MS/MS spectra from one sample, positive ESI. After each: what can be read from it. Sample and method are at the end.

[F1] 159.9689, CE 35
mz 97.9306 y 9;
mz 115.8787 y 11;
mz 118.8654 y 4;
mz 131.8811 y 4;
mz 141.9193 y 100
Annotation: Reads as inorganic or metal-containing ion. The spectrum may be mixed. RT 19.6 min.

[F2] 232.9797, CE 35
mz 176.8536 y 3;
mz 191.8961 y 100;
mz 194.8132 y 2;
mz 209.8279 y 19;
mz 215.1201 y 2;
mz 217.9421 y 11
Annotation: Reads as inorganic or metal-containing ion. A better scan would help confirm this. RT 19.4 min.

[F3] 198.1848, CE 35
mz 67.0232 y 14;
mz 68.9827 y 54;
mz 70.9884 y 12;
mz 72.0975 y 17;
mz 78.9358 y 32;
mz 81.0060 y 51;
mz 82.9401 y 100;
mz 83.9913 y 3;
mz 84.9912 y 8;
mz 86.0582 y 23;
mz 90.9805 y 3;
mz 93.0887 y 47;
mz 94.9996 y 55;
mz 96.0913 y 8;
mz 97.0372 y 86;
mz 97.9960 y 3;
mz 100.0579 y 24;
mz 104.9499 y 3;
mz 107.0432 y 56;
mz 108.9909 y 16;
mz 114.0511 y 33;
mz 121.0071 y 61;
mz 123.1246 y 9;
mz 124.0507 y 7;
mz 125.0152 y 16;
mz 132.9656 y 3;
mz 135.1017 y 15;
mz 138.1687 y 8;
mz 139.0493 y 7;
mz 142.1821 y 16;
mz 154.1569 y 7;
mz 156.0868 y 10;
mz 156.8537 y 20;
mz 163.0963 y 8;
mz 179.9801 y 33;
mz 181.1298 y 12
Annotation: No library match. Formula: undetermined. RT 18.6 min.

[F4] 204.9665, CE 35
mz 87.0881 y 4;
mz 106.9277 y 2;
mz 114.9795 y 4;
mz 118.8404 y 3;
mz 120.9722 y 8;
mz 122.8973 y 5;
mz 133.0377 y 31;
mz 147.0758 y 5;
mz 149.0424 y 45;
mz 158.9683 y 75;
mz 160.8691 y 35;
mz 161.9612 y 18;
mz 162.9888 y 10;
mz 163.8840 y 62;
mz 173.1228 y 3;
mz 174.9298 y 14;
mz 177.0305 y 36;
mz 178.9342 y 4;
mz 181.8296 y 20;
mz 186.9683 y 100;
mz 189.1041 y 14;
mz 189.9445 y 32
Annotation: Reads as inorganic or metal-containing ion. RT 19.7 min.

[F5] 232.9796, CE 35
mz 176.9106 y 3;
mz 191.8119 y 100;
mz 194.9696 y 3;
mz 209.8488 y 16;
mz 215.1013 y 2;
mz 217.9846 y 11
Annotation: Reads as inorganic or metal-containing ion. A better scan would help confirm this. The spectrum may be mixed. RT 18.6 min.

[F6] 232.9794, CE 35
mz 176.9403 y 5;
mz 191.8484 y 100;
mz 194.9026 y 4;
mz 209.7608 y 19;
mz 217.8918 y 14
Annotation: Reads as inorganic or metal-containing ion. A better scan would help confirm this. The spectrum may be mixed. RT 18.5 min.

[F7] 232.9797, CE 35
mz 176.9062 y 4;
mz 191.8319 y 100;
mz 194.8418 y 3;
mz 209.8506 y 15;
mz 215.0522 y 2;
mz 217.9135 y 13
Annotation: Reads as inorganic or metal-containing ion. A better scan would help confirm this. RT 18.1 min.

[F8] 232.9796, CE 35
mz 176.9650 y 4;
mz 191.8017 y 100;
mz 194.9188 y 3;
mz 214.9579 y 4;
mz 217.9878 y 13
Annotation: Reads as inorganic or metal-containing ion. RT 19.5 min.

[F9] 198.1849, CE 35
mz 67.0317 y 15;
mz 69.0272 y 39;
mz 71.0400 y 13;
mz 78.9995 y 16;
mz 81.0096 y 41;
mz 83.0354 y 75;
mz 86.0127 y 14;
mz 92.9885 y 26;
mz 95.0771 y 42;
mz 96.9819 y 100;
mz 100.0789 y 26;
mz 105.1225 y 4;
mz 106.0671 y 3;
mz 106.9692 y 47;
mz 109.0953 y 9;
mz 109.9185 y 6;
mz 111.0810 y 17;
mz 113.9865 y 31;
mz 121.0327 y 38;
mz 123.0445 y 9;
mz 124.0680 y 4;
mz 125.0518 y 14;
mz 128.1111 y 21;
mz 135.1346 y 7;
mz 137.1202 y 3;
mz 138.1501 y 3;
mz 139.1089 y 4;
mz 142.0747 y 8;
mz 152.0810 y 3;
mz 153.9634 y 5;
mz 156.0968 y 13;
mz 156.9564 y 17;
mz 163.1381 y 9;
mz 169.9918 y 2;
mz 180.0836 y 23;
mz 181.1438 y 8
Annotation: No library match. Formula: undetermined. Low-mass fragments fit 111.0810 C7H11O+. RT 19.5 min.

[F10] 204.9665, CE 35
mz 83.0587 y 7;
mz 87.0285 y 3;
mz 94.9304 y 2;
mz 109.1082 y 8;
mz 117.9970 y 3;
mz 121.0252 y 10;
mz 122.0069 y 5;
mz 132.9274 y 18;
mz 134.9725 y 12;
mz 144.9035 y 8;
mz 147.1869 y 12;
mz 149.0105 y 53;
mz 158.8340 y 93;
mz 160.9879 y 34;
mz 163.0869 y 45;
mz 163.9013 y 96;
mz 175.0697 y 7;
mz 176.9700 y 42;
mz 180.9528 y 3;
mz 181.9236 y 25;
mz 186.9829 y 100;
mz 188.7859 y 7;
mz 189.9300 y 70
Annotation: Reads as inorganic or metal-containing ion. RT 19.1 min.

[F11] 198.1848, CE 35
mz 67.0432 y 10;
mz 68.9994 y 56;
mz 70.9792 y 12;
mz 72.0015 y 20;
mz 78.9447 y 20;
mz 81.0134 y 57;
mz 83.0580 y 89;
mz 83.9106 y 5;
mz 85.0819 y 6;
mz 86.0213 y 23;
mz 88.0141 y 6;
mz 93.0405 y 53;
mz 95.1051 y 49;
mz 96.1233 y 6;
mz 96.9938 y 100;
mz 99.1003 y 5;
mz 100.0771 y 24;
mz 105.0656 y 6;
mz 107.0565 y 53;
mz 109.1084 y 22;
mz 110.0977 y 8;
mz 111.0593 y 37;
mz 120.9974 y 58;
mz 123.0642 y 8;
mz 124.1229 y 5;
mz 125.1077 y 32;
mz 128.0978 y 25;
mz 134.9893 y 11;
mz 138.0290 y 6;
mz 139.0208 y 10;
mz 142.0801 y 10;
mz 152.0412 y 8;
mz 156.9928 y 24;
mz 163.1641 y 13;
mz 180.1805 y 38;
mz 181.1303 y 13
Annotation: Tentative composition C12H24NO+. Some main peaks are unassigned, so the spectrum may be mixed. RT 18.7 min.

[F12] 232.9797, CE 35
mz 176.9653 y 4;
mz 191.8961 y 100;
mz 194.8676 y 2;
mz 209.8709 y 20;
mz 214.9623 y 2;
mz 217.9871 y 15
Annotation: Reads as inorganic or metal-containing ion. RT 19.0 min.

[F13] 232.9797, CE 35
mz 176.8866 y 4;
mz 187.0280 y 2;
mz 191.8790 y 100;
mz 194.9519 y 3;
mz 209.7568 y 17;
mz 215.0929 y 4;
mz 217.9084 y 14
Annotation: Reads as inorganic or metal-containing ion. A better scan would help confirm this. RT 19.8 min.

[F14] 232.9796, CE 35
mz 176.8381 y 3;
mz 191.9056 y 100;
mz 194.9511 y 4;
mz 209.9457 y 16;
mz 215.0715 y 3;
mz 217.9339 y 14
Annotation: Reads as inorganic or metal-containing ion. RT 19.0 min.

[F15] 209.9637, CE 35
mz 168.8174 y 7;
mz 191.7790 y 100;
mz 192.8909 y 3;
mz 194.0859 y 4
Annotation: Reads as inorganic or metal-containing ion. RT 19.4 min.

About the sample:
MS platform: LTQ-FT (Thermo Fisher Scientific)
Run details: blank or medium control
Study: LC-MS analysis of parsley
Repository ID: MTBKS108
